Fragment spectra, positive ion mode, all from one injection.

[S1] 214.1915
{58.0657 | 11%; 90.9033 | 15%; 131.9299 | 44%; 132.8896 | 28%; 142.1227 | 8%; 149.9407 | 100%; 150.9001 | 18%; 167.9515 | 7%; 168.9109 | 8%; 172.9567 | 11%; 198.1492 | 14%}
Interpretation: Tentative composition C11H24N3O+. Another ion of the same compound would help confirm this. Much of the strong signal is not assigned to this ion. It comes off at 2.1 min.

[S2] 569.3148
{80.9481 | 1%; 249.1123 | 12% (C14H17O4+); 569.3148 | 100% (C24H50NaO13+ (precursor))}
Interpretation: [M+Na]+ of C24H50O13, probably dodecaethylene glycol, OCCOCCOCCOCCOCCOCCOCCOCCOCCOCCOCCOCCO. Another ion of the same compound would help confirm this. It comes off at 2.1 min.

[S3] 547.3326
{87.0442 | 13% (C4H7O2+); 89.0598 | 100% (C4H9O2+); 131.0704 | 5% (C6H11O3+); 133.0861 | 45% (C6H13O3+); 177.1123 | 7% (C8H17O4+)}
Interpretation: [M+H]+ of C24H50O13, probably dodecaethylene glycol, OCCOCCOCCOCCOCCOCCOCCOCCOCCOCCOCCOCCO. Class: Organooxygen compounds. It comes off at 2.1 min.
Candidates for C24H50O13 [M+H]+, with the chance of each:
- dodecaethylene glycol, OCCOCCOCCOCCOCCOCCOCCOCCOCCOCCOCCOCCO: 84%
- none of these: 16%

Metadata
Source given for the study: environmental samples
Acquired on: Q Exactive
Preparation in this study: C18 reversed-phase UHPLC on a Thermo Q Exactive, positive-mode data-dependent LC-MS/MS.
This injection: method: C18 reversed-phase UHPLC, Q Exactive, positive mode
Project: EMP 500 Metabolomics
Tags: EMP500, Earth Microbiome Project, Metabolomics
